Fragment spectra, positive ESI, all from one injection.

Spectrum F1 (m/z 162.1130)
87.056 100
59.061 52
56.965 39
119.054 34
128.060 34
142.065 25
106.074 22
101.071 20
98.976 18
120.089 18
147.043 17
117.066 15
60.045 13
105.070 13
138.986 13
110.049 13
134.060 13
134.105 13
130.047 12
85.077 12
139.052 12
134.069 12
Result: Ion formula probably C7H16NO3+. This scan alone may not settle the call. Much of the strong signal is not assigned to this ion. It comes off at 166 s.

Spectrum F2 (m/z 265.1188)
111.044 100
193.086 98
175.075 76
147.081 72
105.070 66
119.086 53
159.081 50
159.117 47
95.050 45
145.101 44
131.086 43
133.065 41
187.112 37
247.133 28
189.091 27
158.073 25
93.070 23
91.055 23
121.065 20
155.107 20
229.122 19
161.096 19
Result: The ion is C13H17N2O4+. This scan alone may not settle the call. It comes off at 166 s.

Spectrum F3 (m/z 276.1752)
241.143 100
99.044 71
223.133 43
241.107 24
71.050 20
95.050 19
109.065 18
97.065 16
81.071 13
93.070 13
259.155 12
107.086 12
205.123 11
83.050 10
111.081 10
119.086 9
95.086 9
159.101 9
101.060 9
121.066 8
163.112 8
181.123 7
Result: Low-mass fragments fit 119.086 C9H11+, 101.060 C5H9O2+, 95.086 C7H11+, 93.070 C7H9+, 83.050 C5H7O+, 81.071 C6H9+, 71.050 C4H7O+. Formula: undetermined. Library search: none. It comes off at 166 s.

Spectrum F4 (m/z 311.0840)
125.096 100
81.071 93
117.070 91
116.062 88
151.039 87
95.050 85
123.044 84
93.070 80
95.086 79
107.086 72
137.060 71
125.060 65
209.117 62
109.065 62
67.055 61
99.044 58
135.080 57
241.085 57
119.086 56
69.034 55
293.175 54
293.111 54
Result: Probably not a sample metabolite as such: calcium adduct ion, CaC16H17NO3+. This scan alone may not settle the call. It comes off at 167 s.

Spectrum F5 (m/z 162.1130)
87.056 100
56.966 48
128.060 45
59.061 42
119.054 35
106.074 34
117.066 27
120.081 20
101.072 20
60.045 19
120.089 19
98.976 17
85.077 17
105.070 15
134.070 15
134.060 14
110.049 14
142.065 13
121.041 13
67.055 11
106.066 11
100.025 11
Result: Ion formula probably C7H16NO3+. This scan alone may not settle the call. Much of the strong signal is not assigned to this ion. It comes off at 167 s.

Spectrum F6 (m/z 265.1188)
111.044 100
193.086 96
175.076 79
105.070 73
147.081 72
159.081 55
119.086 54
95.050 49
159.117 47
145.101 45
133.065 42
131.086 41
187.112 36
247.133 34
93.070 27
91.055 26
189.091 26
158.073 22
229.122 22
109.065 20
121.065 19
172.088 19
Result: The ion is C13H17N2O4+. This scan alone may not settle the call. It comes off at 167 s.

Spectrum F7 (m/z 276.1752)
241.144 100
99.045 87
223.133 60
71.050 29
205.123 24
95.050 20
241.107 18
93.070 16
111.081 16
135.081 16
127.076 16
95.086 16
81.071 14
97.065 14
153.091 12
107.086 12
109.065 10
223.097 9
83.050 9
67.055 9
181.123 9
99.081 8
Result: Low-mass fragments fit 99.081 C6H11O+, 95.086 C7H11+, 93.070 C7H9+, 83.050 C5H7O+, 81.071 C6H9+, 71.050 C4H7O+, 67.055 C5H7+. Formula: undetermined. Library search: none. It comes off at 167 s.

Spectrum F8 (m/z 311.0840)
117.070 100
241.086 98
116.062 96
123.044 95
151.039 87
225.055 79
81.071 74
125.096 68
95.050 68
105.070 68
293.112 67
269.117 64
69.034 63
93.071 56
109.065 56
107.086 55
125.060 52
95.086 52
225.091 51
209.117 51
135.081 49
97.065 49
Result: Probably not a sample metabolite as such: calcium adduct ion, CaC16H17NO3+. This scan alone may not settle the call. It comes off at 167 s.

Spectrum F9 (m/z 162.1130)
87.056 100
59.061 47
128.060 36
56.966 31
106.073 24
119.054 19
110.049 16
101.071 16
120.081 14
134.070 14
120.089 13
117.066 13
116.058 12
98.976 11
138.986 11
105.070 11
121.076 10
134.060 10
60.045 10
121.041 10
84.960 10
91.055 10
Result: Ion formula probably C7H16NO3+. This scan alone may not settle the call. Much of the strong signal is not assigned to this ion. It comes off at 167 s.

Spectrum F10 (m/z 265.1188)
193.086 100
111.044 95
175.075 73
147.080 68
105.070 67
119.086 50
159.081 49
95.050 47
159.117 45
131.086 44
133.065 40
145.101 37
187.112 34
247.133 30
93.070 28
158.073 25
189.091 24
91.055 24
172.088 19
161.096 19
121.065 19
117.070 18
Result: The ion is C13H17N2O4+. This scan alone may not settle the call. It comes off at 168 s.

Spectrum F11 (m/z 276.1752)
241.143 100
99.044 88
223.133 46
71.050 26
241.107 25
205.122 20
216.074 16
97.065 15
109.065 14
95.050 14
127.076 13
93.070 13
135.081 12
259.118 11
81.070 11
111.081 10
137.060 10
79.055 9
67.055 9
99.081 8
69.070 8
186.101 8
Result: Ion formula probably C20H22N+. The call may need more than this one scan. Much of the strong signal is not assigned to this ion. It comes off at 168 s.

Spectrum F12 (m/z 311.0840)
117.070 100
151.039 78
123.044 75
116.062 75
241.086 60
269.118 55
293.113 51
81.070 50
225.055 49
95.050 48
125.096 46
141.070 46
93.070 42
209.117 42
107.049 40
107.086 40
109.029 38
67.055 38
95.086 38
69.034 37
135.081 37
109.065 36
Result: Probably not a sample metabolite as such: calcium adduct ion, CaC16H17NO3+. This scan alone may not settle the call. It comes off at 168 s.

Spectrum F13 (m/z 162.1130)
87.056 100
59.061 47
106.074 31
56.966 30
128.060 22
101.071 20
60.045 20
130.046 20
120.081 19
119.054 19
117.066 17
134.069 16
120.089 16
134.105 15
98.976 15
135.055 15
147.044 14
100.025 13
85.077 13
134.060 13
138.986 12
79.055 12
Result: Ion formula probably C7H16NO3+. This scan alone may not settle the call. Much of the strong signal is not assigned to this ion. It comes off at 168 s.

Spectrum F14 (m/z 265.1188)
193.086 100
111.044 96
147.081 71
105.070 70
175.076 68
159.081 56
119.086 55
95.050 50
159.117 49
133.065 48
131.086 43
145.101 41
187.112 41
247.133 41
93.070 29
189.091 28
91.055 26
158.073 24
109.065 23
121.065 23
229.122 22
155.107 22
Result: The ion is C13H17N2O4+. This scan alone may not settle the call. It comes off at 168 s.

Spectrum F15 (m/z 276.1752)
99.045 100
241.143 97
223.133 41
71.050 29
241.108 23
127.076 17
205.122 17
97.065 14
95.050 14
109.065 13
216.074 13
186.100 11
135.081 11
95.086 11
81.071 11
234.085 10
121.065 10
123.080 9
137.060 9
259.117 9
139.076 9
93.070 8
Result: Ion formula probably C20H22N+. The call may need more than this one scan. Much of the strong signal is not assigned to this ion. It comes off at 168 s.

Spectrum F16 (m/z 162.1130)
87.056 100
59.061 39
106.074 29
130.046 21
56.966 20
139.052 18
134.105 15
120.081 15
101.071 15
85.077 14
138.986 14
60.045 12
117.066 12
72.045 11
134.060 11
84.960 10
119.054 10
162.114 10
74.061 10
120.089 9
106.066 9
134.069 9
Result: Ion formula probably C7H16NO3+. This scan alone may not settle the call. Much of the strong signal is not assigned to this ion. It comes off at 169 s.

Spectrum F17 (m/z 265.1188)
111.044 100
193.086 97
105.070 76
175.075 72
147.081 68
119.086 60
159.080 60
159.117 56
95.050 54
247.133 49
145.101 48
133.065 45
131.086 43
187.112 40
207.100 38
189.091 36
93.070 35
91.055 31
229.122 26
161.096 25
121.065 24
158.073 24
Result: The ion is C13H17N2O4+. This scan alone may not settle the call. It comes off at 169 s.

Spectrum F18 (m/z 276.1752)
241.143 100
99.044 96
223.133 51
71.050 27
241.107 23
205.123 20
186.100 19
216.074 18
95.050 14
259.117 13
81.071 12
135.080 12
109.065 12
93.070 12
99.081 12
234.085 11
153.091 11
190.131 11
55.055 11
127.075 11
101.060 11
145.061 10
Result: Ion formula probably C20H22N+. The call may need more than this one scan. Much of the strong signal is not assigned to this ion. It comes off at 169 s.

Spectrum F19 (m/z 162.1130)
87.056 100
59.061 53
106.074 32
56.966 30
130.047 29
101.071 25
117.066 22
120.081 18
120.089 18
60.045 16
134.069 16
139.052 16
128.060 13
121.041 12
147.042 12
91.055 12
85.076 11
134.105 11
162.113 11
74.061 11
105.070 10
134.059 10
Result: Ion formula probably C7H16NO3+. Much of the strong signal is not assigned to this ion. It comes off at 169 s.

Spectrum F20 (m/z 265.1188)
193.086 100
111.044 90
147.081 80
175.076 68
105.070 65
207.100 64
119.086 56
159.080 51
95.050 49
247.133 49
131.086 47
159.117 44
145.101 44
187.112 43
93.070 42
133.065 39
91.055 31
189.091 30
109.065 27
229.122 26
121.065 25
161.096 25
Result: The ion is C13H17N2O4+. This scan alone may not settle the call. It comes off at 169 s.

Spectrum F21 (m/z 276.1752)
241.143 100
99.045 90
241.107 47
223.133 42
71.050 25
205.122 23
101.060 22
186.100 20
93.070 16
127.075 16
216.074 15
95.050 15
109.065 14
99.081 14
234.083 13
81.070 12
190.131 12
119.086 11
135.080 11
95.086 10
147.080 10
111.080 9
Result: Low-mass fragments fit 119.086 C9H11+, 95.086 C7H11+, 93.070 C7H9+, 81.070 C6H9+, 71.050 C4H7O+. Formula: undetermined. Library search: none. It comes off at 170 s.

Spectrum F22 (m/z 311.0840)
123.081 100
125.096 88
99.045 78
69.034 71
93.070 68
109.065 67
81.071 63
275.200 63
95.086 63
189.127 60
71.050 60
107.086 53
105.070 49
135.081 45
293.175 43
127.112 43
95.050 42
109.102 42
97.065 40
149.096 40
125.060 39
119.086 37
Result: Low-mass fragments fit 109.102 C8H13+, 107.086 C8H11+, 105.070 C8H9+, 95.086 C7H11+, 93.070 C7H9+, 81.071 C6H9+, 71.050 C4H7O+, 69.034 C4H5O+. Candidate ion formulas, none certain: C18H16O3P+ 0.40; C19H16ClO2+ 0.39. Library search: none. It comes off at 170 s.

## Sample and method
Source given for the study: chemicals
Instrument: Q Exactive Plus
Preparation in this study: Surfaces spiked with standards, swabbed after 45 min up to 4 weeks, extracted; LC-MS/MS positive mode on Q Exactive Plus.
Material: cyclobenzaprine
Setting: Metal surface
Time: 45 min
Dose: 0.00005 uM
Study: Swabbing Project Massive Documents data
Tags: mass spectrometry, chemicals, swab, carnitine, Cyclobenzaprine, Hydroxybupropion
